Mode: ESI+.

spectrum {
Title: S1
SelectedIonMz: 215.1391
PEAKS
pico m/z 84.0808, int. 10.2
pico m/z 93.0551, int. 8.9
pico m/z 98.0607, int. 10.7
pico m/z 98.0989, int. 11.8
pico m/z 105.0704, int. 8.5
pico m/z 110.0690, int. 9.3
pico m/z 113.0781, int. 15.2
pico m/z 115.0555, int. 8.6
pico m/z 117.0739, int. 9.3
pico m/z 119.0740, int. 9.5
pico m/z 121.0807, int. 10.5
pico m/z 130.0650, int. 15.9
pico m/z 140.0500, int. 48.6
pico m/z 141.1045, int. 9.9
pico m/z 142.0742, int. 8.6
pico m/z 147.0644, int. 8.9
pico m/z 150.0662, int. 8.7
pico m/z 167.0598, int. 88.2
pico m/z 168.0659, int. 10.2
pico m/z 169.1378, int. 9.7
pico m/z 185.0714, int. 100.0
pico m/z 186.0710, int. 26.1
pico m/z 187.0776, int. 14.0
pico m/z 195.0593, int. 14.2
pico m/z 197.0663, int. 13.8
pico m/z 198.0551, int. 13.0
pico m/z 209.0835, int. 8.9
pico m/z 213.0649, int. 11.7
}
Best ion formula, uncertain: C10H19N2O3+. This spectrum alone may not be enough to confirm it. Much of the strong signal is not assigned to this ion. RT = 164 s

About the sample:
Source given for the study: environmental samples
Acquired on: maXis
Preparation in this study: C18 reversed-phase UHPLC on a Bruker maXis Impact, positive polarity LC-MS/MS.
Setting: cave
Material: bacterial isolate
Data set: Cave Bacteria Metabolic Profiling
Accession: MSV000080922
